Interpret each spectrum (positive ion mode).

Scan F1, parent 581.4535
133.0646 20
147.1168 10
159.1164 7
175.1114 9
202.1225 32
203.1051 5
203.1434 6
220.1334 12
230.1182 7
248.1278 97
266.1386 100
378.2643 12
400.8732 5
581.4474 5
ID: Tentative formulas, best first: C33H61N2O6+, score 0.35. Low-mass fragments fit 159.1164 C12H15+, 147.1168 C11H15+. Eluted at 554 s.

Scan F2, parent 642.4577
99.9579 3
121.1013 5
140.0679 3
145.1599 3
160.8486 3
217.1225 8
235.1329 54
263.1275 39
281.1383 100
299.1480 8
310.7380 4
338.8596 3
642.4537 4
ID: Tentative formulas, best first: C35H64NO9+, score 0.78. If C35H64NO9+: assigned ions: 299.1480 C15H23O6+, 281.1383 C15H21O5+, 263.1275 C15H19O4+, 235.1329 C14H19O3+, 217.1225 C14H17O2+, 121.1013 C9H13+. Eluted at 554 s.

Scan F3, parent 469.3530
81.0700 6 C6H9+
93.0699 12 C7H9+
95.0855 13 C7H11+
109.0649 4 C7H9O+
121.0646 5 C8H9O+
123.0804 38 C8H11O+
139.0751 7 C8H11O2+
149.0597 14 C9H9O2+
167.0702 32 C9H11O3+
181.0495 5 C9H9O4+
185.0810 5 C9H13O4+
195.0650 100 C10H11O4+
213.0755 4
227.0924 6
ID: Best ion formula, uncertain: C27H49O6+. Confidence 0.74. Eluted at 559 s.

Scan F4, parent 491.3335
78.0889 1
163.1056 1
246.7964 1
267.0832 2 C11H16NaO6+
379.2096 11 C19H32NaO6+
491.3335 100 C27H48NaO6+ precursor
ID: Best ion formula, uncertain: C27H48NaO6+. Confidence 0.85. Eluted at 558 s.

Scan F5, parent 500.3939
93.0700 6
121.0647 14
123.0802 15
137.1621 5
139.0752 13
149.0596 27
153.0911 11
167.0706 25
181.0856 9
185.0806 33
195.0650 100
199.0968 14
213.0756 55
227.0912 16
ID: Low-mass fragments fit 167.0706 C9H11O3+, 123.0802 C8H11O+, 121.0647 C8H9O+, 93.0700 C7H9+. Eluted at 561 s.

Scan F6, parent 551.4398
81.0700 5 C6H9+
95.0855 5 C7H11+
151.1225 16 C9H15N2+
179.1177 24 C10H15N2O+
197.1283 32 C10H17N2O2+
225.1232 100 C11H17N2O3+
243.1336 39 C11H19N2O4+
292.2267 5 C18H30NO2+
309.2531 25 C18H33N2O2+
337.2485 46 C19H33N2O3+
355.2589 49 C19H35N2O4+
439.3169 17 C24H43N2O5+
467.3844 44 C27H51N2O4+
551.4407 71 C32H59N2O5+ precursor
ID: Best ion formula, uncertain: C32H59N2O5+. Likely class: Carboxylic acids and derivatives. Confidence 0.76. Eluted at 556 s.

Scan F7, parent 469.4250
81.0700 37 C6H9+
83.0855 18 C6H11+
93.0698 20 C7H9+
95.0855 47 C7H11+
97.1011 24 C7H13+
109.1012 31 C8H13+
111.1166 14 C8H15+
123.0802 36 C8H11O+
123.1165 14 C9H15+
135.1167 20 C10H15+
149.1324 15 C11H17+
167.0701 35
195.0649 100
359.3663 12 C26H47+
ID: The ion is C29H57O4+. Likely class: Glycerolipids. Confidence 1.00. Eluted at 557 s.

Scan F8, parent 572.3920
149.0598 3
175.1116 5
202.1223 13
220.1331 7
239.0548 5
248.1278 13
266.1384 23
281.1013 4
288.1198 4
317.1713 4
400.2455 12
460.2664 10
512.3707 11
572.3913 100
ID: Tentative formulas, best first: C27H59NO9P+, score 0.14. Mass differences fit C2H4O2 to 512.3707. Eluted at 557 s.

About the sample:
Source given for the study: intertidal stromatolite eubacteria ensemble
Instrument: Q Exactive
Preparation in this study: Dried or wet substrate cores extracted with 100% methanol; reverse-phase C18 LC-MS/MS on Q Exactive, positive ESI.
Extract: methanol (100%)
Core depth: bottom
Method: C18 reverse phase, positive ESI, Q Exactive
Setting: Lower of pool
Material: stromatolite substrate core
Time: day 2
Data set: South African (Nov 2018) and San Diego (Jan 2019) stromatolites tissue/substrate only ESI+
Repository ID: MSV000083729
